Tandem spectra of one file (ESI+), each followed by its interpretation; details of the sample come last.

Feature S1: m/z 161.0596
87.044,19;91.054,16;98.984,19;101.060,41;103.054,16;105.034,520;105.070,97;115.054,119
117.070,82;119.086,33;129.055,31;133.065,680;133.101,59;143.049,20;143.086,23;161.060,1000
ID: C10H9O2+; most likely C10H8O2 as [M+H]+. No structure assigned. Confidence 0.89. RT 15.9 min.
Assigned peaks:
- 105.034 C7H5O+ (C3H4O lost)
- 105.070 C8H9+ (C2O2 lost)
- 115.054 C9H7+ (CH2O2 lost)
- 117.070 C9H9+ (CO2 lost)
- 133.065 C9H9O+ (CO lost)
- 161.060 C10H9O2+ precursor

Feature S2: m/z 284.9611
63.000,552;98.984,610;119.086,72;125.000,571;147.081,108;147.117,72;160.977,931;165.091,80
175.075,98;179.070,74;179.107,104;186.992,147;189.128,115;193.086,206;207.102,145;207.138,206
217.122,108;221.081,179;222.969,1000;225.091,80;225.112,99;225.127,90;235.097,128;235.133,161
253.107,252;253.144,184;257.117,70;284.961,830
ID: Likely Tris(2-chloroethyl) phosphate, O=P(OCCCl)(OCCCl)OCCCl (C6H12Cl3O4P, [M+H]+). Confidence 0.71. RT 15.9 min.
Chance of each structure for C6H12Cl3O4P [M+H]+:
- Tris(2-chloroethyl) phosphate, O=P(OCCCl)(OCCCl)OCCCl, p=71%
- not listed, p=29%

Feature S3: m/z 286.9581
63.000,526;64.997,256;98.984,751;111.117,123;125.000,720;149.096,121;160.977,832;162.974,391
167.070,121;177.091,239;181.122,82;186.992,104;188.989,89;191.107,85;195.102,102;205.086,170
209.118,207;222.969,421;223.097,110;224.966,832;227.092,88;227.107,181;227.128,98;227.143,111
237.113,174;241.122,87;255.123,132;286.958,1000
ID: Tentative composition C6H13Cl3O4P+. What was isolated is the M+2 isotope of that ion. RT 15.9 min.

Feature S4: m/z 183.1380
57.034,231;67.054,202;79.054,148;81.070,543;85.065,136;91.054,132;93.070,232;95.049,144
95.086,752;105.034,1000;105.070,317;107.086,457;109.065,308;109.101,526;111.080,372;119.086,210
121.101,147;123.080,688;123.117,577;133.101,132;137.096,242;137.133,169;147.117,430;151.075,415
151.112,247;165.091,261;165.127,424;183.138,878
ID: The ion is C11H19O2+. Confidence 1.00. RT 15.9 min.
Assigned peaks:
- 57.034 C3H5O+ (C8H14O lost)
- 67.054 C5H7+ (C6H12O2 lost)
- 79.054 C6H7+ (C5H12O2 lost)
- 81.070 C6H9+ (C5H10O2 lost)
- 85.065 C5H9O+ (C6H10O lost)
- 91.054 C7H7+ (C4H12O2 lost)
- 93.070 C7H9+ (C4H10O2 lost)
- 95.049 C6H7O+ (C5H12O lost)
- 95.086 C7H11+ (C4H8O2 lost)
- 105.070 C8H9+ (C3H10O2 lost)
- 107.086 C8H11+ (C3H8O2 lost)
- 109.065 C7H9O+ (C4H10O lost)
- 109.101 C8H13+ (C3H6O2 lost)
- 111.080 C7H11O+ (C4H8O lost)
- 119.086 C9H11+ (C2H8O2 lost)
- 121.101 C9H13+ (C2H6O2 lost)
- 123.080 C8H11O+ (C3H8O lost)
- 123.117 C9H15+ (C2H4O2 lost)
- 133.101 C10H13+ (CH6O2 lost)
- 137.096 C9H13O+ (C2H6O lost)
- 137.133 C10H17+ (CH2O2 lost)
- 147.117 C11H15+ (2 H2O lost)
- 151.112 C10H15O+ (CH4O lost)
- 165.127 C11H17O+ (H2O lost)
- 183.138 C11H19O2+ precursor

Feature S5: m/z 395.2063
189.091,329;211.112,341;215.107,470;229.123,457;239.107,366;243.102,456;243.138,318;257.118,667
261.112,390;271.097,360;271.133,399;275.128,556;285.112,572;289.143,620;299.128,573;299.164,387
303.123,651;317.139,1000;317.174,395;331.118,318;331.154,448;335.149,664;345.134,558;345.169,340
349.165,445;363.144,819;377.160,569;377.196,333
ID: C21H31O7+; most likely C21H30O7 as [M+H]+. No structure assigned. Confidence 0.89. RT 15.9 min.
Assigned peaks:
- 189.091 C12H13O2+
- 211.112 C15H15O+ (C6H16O6 lost)
- 215.107 C14H15O2+ (C7H16O5 lost)
- 229.123 C15H17O2+ (C6H14O5 lost)
- 243.138 C16H19O2+ (C5H12O5 lost)
- 261.112 C15H17O4+ (C6H14O3 lost)
- 275.128 C16H19O4+ (C5H12O3 lost)
- 289.143 C17H21O4+ (C4H10O3 lost)
- 299.128 C18H19O4+ (C3H12O3 lost)
- 299.164 C19H23O3+ (C2H8O4 lost)
- 317.139 C18H21O5+ (C3H10O2 lost)
- 317.174 C19H25O4+ (C2H6O3 lost)
- 331.154 C19H23O5+ (C2H8O2 lost)
- 335.149 C18H23O6+ (C3H8O lost)
- 345.169 C20H25O5+ (CH6O2 lost)
- 349.165 C19H25O6+ (C2H6O lost)
- 377.196 C21H29O6+ (H2O lost)

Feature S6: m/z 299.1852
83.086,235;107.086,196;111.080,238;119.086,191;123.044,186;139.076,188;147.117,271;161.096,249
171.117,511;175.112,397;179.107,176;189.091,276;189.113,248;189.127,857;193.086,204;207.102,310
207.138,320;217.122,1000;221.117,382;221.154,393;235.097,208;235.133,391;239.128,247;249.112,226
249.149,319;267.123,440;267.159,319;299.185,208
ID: C16H27O5+; most likely C16H26O5 as [M+H]+. No structure assigned. Confidence 0.86. RT 16.0 min.
Assigned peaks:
- 83.086 C6H11+
- 107.086 C8H11+ (C8H16O5 lost)
- 111.080 C7H11O+ (C9H16O4 lost)
- 119.086 C9H11+ (C7H16O5 lost)
- 123.044 C7H7O2+ (C9H20O3 lost)
- 139.076 C8H11O2+ (C8H16O3 lost)
- 147.117 C11H15+ (C5H12O5 lost)
- 161.096 C11H13O+ (C5H14O4 lost)
- 171.117 C13H15+ (C3H12O5 lost)
- 179.107 C11H15O2+ (C5H12O3 lost)
- 189.113 C9H17O4+ (C7H10O lost)
- 189.127 C13H17O+ (C3H10O4 lost)
- 207.138 C13H19O2+ (C3H8O3 lost)
- 217.122 C14H17O2+ (C2H10O3 lost)
- 221.117 C13H17O3+ (C3H10O2 lost)
- 221.154 C14H21O2+ (C2H6O3 lost)
- 235.133 C14H19O3+ (C2H8O2 lost)
- 239.128 C13H19O4+ (C3H8O lost)
- 249.149 C15H21O3+ (CH6O2 lost)
- 267.159 C15H23O4+ (CH4O lost)
- 299.185 C16H27O5+ precursor

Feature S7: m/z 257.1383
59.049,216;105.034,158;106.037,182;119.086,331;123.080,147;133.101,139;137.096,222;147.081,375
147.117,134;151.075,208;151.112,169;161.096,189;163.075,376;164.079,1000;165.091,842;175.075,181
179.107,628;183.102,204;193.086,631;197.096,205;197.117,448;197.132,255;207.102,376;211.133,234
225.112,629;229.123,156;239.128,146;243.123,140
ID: C13H21O5+; most likely C13H20O5 as [M+H]+. No structure assigned. Confidence 0.86. RT 16.1 min.
Assigned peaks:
- 59.049 C3H7O+ (C10H14O4 lost)
- 105.034 C7H5O+ (C6H16O4 lost)
- 119.086 C9H11+ (C4H10O5 lost)
- 123.080 C8H11O+ (C5H10O4 lost)
- 133.101 C10H13+ (C3H8O5 lost)
- 137.096 C9H13O+ (C4H8O4 lost)
- 147.081 C10H11O+ (C3H10O4 lost)
- 147.117 C11H15+ (C2H6O5 lost)
- 151.075 C9H11O2+ (C4H10O3 lost)
- 151.112 C10H15O+ (C3H6O4 lost)
- 161.096 C11H13O+ (C2H8O4 lost)
- 163.075 C10H11O2+ (C3H10O3 lost)
- 165.091 C10H13O2+ (C3H8O3 lost)
- 175.075 C11H11O2+ (C2H10O3 lost)
- 179.107 C11H15O2+ (C2H6O3 lost)
- 183.102 C10H15O3+ (C3H6O2 lost)
- 193.086 C11H13O3+ (C2H8O2 lost)
- 197.117 C11H17O3+ (C2H4O2 lost)
- 207.102 C12H15O3+ (CH6O2 lost)
- 211.133 C12H19O3+ (CH2O2 lost)
- 225.112 C12H17O4+ (CH4O lost)
- 239.128 C13H19O4+ (H2O lost)
- 243.123 C12H19O5+ (CH2 lost)

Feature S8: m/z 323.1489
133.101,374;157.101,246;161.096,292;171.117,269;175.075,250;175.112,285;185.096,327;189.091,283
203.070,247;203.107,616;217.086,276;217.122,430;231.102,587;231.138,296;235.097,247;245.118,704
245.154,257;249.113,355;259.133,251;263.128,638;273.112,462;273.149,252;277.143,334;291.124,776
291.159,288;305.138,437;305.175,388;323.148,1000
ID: C17H23O6+; most likely C17H22O6 as [M+H]+. No structure assigned. Confidence 0.85. RT 16.1 min.
Assigned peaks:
- 133.101 C10H13+ (C7H10O6 lost)
- 157.101 C12H13+ (C5H10O6 lost)
- 161.096 C11H13O+ (C6H10O5 lost)
- 171.117 C13H15+ (C4H8O6 lost)
- 175.075 C11H11O2+ (C6H12O4 lost)
- 175.112 C12H15O+ (C5H8O5 lost)
- 185.096 C13H13O+ (C4H10O5 lost)
- 189.091 C12H13O2+ (C5H10O4 lost)
- 203.070 C12H11O3+ (C5H12O3 lost)
- 203.107 C13H15O2+ (C4H8O4 lost)
- 217.086 C13H13O3+ (C4H10O3 lost)
- 217.122 C14H17O2+ (C3H6O4 lost)
- 231.102 C14H15O3+ (C3H8O3 lost)
- 231.138 C15H19O2+ (C2H4O4 lost)
- 235.097 C13H15O4+ (C4H8O2 lost)
- 245.118 C15H17O3+ (C2H6O3 lost)
- 245.154 C16H21O2+ (CH2O4 lost)
- 249.113 C14H17O4+ (C3H6O2 lost)
- 259.133 C16H19O3+ (CH2O2 + H2O lost)
- 263.128 C15H19O4+ (C2H4O2 lost)
- 273.112 C16H17O4+ (CH6O2 lost)
- 277.143 C16H21O4+ (CH2O2 lost)
- 305.138 C17H21O5+ (H2O lost)
- 323.148 C17H23O6+ precursor

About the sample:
Listed for the study as a whole: Synechococcus, environmental samples
Mass spectrometer: Q Exactive HF
Preparation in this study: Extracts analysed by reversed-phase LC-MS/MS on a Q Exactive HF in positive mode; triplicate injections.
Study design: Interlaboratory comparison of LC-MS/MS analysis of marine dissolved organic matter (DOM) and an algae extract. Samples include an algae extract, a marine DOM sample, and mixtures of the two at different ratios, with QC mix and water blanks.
Method: positive mode LC-MS/MS, Q Exactive HF
Project: DOM Interlab-LCMS 2021 - Lab24
